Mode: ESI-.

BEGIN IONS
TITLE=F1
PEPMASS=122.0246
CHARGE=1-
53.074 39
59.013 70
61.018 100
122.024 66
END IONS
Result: Tentative composition C6H4NO2-. A better scan would help confirm this. RT 111 s. Energy setting: 35.

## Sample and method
Species: Vibrio cholerae
MS platform: Thermo Fusion Orbitrap
Run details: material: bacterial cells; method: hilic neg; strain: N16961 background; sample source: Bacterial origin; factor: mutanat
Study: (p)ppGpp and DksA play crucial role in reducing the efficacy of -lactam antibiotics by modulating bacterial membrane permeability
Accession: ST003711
